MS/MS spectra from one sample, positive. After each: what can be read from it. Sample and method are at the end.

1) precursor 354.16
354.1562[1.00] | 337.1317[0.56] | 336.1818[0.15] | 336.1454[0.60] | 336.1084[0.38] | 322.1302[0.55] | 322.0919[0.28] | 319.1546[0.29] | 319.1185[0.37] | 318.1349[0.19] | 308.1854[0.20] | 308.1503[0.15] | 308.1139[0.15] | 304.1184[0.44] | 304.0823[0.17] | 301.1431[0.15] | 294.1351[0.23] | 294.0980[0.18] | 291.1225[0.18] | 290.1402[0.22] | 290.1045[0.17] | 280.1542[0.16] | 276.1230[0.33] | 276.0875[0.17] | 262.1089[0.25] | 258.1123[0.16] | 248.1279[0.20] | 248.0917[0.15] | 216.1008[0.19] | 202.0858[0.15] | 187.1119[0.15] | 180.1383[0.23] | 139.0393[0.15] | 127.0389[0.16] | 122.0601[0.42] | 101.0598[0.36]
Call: Reads as metal adduct ion. tR 4.0 min.

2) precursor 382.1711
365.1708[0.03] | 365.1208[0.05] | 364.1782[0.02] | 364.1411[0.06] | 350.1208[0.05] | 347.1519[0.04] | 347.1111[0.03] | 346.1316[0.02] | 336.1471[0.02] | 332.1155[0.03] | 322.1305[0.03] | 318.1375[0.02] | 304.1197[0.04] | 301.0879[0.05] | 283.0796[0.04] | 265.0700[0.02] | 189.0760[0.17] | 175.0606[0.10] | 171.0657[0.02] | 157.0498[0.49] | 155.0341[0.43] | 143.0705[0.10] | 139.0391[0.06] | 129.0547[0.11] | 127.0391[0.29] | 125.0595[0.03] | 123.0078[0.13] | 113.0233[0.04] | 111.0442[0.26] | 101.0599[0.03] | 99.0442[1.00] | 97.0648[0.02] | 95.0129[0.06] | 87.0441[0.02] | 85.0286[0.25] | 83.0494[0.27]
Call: By mass alone: 157.0498 C7H9O4+, 155.0341 C7H7O4+, 143.0705 C7H11O3+, 139.0391 C7H7O3+, 129.0547 C6H9O3+, 127.0391 C6H7O3+, 111.0442 C6H7O2+, 99.0442 C5H7O2+, 95.0129 C5H3O2+, 85.0286 C4H5O2+, 83.0494 C5H7O+. Formula: undetermined. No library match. tR 4.1 min.

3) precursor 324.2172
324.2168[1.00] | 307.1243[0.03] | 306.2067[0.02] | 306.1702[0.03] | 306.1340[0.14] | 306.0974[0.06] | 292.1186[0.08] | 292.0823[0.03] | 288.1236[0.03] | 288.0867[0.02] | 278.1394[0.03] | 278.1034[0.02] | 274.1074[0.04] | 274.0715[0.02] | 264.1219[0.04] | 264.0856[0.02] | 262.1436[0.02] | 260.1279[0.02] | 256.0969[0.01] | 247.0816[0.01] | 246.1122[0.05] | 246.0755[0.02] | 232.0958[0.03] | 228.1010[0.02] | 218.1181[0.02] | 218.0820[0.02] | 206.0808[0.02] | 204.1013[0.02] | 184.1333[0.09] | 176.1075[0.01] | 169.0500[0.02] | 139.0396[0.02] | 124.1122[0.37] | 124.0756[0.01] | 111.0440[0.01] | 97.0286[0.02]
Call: By mass alone: 139.0396 C7H7O3+, 124.1122 C8H14N+. Formula: undetermined. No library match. tR 4.0 min.

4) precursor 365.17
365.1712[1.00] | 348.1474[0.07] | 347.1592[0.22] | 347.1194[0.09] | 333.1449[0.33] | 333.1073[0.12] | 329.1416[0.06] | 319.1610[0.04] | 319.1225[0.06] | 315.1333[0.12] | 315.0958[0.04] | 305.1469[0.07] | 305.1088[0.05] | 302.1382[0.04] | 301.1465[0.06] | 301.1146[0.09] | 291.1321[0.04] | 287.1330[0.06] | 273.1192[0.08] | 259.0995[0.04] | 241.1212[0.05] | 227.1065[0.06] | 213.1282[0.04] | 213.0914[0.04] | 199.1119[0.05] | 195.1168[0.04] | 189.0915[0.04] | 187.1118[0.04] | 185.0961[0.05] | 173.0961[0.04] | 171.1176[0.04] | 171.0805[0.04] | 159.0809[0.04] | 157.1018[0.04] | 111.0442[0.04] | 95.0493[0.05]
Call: By mass alone: 171.1176 C13H15+, 157.1018 C12H13+, 111.0442 C6H7O2+, 95.0493 C6H7O+. Formula: undetermined. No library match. tR 4.1 min.

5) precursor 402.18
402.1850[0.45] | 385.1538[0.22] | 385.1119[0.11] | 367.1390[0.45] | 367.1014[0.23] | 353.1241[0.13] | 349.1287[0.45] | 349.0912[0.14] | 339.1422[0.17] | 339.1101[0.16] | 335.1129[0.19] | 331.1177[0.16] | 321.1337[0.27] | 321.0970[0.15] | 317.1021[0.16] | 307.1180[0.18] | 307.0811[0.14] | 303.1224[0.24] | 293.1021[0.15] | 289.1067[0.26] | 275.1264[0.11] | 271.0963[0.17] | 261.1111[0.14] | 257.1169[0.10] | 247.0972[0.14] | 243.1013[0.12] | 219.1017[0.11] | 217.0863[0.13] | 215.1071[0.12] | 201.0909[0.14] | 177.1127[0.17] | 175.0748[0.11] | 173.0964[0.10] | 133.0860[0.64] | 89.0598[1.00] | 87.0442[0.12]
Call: Likely calcium adduct ion: CaC17H32NO7+. tR 4.0 min.

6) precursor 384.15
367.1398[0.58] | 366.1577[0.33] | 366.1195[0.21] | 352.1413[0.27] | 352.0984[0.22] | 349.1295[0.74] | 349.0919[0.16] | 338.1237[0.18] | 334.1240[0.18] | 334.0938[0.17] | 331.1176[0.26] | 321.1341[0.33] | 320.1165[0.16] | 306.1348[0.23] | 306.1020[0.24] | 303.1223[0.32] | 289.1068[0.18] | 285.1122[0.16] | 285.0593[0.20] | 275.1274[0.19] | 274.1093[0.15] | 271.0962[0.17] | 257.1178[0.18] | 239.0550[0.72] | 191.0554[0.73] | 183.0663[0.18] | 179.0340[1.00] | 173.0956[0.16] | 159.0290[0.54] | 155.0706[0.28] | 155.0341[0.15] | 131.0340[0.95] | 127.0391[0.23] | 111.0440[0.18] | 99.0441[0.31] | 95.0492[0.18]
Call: By mass alone: 159.0290 C6H7O5+, 155.0706 C8H11O3+, 155.0341 C7H7O4+, 131.0340 C5H7O4+, 127.0391 C6H7O3+, 111.0440 C6H7O2+, 99.0441 C5H7O2+, 95.0492 C6H7O+. Formula: undetermined. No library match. tR 4.0 min.

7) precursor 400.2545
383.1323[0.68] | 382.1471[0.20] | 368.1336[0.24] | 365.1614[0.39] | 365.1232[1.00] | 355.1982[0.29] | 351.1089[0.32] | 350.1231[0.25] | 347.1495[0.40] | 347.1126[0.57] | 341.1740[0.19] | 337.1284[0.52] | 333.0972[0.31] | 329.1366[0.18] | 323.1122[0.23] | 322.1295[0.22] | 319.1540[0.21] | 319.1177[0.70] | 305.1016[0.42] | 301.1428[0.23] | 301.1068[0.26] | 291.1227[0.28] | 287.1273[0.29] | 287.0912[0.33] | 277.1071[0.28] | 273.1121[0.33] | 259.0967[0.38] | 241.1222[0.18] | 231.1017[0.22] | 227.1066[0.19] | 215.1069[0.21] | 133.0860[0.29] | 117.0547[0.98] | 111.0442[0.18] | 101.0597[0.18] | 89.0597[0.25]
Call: By mass alone: 133.0860 C6H13O3+, 117.0547 C5H9O3+, 111.0442 C6H7O2+, 101.0597 C5H9O2+, 89.0597 C4H9O2+. Commonly read as 133.0860 (polyethylene glycol unit), 89.0597 (polyethylene glycol unit), though other structures fit. Formula: undetermined. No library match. tR 4.1 min.

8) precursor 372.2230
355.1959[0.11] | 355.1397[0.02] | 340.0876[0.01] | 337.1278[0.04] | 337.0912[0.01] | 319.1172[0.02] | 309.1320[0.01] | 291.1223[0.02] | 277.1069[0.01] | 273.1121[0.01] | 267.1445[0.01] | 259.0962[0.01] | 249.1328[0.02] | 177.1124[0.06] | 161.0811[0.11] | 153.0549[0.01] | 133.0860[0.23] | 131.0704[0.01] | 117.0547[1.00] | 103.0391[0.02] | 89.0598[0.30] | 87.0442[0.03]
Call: By mass alone: 161.0811 C7H13O4+, 133.0860 C6H13O3+, 117.0547 C5H9O3+, 89.0598 C4H9O2+. Commonly read as 133.0860 (polyethylene glycol unit), 89.0598 (polyethylene glycol unit), though other structures fit. Formula: undetermined. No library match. tR 4.1 min.

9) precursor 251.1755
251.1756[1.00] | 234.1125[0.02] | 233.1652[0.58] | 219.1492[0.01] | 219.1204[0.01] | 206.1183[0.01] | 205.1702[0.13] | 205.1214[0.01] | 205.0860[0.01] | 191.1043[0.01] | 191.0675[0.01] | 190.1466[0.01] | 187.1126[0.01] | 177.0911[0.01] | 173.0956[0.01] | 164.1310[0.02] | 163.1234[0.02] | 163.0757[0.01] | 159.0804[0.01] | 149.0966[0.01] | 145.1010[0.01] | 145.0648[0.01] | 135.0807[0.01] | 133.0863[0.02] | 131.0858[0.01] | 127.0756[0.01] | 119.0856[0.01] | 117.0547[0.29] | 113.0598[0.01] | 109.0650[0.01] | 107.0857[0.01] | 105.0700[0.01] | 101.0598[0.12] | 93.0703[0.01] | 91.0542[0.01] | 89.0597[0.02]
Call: By mass alone: 101.0598 C5H9O2+. Formula: undetermined. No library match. tR 4.0 min.

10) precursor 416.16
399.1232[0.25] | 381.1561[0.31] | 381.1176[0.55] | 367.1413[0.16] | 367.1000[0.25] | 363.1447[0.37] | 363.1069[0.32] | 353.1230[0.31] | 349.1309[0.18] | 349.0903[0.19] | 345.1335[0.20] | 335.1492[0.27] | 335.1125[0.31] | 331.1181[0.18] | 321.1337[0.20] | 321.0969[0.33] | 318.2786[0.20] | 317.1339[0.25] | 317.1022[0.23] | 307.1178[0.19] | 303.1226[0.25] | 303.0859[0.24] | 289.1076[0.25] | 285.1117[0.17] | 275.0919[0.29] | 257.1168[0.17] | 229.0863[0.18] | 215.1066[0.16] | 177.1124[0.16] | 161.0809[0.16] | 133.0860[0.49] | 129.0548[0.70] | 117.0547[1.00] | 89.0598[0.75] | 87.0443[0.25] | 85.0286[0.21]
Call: By mass alone: 161.0809 C7H13O4+, 133.0860 C6H13O3+, 129.0548 C6H9O3+, 117.0547 C5H9O3+, 89.0598 C4H9O2+, 87.0443 C4H7O2+, 85.0286 C4H5O2+. Commonly read as 133.0860 (polyethylene glycol unit), 89.0598 (polyethylene glycol unit), though other structures fit. Formula: undetermined. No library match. tR 4.1 min.

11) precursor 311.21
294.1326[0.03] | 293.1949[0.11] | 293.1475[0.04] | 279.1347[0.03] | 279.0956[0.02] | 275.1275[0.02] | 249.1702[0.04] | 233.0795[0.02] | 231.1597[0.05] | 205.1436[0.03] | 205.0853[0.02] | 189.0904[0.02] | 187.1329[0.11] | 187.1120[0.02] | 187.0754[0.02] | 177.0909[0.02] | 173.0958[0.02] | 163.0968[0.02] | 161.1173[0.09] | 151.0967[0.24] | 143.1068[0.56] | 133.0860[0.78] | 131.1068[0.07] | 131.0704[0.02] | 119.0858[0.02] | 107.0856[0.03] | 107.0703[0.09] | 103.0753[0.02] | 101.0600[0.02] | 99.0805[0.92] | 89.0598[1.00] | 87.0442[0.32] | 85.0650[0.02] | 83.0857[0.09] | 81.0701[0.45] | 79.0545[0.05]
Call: By mass alone: 161.1173 C8H17O3+, 133.0860 C6H13O3+, 131.1068 C7H15O2+, 107.0703 C4H11O3+, 99.0805 C6H11O+, 89.0598 C4H9O2+, 87.0442 C4H7O2+, 83.0857 C6H11+, 81.0701 C6H9+, 79.0545 C6H7+. Commonly read as 133.0860 (polyethylene glycol unit), 89.0598 (polyethylene glycol unit), though other structures fit. Formula: undetermined. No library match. tR 4.1 min.

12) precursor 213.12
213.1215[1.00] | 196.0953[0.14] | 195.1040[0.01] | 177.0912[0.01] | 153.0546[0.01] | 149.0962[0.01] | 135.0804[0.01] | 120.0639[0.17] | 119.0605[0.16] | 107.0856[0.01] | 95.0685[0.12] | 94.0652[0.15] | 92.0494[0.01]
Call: Formula: undetermined. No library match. tR 4.1 min.

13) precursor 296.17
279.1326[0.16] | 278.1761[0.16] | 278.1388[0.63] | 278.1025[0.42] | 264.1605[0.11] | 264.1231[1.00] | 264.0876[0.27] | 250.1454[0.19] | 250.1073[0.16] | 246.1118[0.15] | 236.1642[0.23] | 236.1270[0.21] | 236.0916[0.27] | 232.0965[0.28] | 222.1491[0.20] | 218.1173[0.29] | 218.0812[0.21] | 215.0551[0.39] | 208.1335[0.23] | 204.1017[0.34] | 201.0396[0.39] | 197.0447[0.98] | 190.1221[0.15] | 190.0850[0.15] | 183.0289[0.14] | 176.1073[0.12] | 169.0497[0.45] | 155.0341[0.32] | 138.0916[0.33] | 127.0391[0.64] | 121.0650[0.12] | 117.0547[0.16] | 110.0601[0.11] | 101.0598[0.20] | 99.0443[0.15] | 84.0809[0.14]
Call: By mass alone: 138.0916 C8H12NO+, 121.0650 C8H9O+, 117.0547 C5H9O3+, 101.0598 C5H9O2+, 99.0443 C5H7O2+, 84.0809 C5H10N+. Formula: undetermined. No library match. tR 4.0 min.

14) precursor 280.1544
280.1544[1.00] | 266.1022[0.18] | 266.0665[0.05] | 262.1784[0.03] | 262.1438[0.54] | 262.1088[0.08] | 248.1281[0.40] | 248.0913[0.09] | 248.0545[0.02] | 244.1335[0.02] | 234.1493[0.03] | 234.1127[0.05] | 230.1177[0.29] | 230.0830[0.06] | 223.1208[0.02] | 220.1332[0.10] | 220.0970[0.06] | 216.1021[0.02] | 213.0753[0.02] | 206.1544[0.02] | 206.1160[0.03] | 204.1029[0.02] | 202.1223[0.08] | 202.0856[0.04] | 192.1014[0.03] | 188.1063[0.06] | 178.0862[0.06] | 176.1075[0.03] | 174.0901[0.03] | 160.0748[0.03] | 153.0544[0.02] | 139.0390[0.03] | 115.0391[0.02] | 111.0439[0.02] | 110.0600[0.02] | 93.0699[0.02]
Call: By mass alone: 139.0390 C7H7O3+. Formula: undetermined. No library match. tR 3.9 min.

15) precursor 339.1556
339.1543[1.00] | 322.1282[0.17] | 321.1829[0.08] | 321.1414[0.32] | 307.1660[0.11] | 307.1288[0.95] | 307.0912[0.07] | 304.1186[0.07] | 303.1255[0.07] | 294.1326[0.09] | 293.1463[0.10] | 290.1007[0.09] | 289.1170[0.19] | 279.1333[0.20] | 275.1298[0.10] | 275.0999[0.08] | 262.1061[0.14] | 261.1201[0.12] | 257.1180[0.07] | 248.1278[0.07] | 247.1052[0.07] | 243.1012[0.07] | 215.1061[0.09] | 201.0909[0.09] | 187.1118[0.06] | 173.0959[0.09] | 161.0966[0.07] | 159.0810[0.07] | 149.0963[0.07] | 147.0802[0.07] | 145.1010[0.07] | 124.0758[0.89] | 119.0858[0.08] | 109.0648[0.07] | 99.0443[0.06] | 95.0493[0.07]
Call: By mass alone: 149.0963 C10H13O+, 147.0802 C10H11O+, 145.1010 C11H13+, 124.0758 C7H10NO+, 119.0858 C9H11+, 109.0648 C7H9O+, 99.0443 C5H7O2+, 95.0493 C6H7O+. Formula: undetermined. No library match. tR 3.9 min.

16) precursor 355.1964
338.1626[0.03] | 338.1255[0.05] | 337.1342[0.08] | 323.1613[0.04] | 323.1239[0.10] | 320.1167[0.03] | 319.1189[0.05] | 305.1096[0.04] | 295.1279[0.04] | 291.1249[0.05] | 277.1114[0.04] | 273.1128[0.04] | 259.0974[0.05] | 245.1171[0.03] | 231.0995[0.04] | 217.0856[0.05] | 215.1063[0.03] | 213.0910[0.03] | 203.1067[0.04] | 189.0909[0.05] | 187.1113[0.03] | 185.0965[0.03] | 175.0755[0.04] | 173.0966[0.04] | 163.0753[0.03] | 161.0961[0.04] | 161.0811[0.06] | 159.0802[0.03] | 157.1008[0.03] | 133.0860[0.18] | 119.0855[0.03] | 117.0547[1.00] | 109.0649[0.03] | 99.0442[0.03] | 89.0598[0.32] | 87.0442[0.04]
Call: By mass alone: 161.0811 C7H13O4+, 133.0860 C6H13O3+, 117.0547 C5H9O3+, 89.0598 C4H9O2+. Commonly read as 133.0860 (polyethylene glycol unit), 89.0598 (polyethylene glycol unit), though other structures fit. Formula: undetermined. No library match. tR 4.1 min.

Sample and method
Source given for the study: environmental samples
Instrument: Q Exactive
This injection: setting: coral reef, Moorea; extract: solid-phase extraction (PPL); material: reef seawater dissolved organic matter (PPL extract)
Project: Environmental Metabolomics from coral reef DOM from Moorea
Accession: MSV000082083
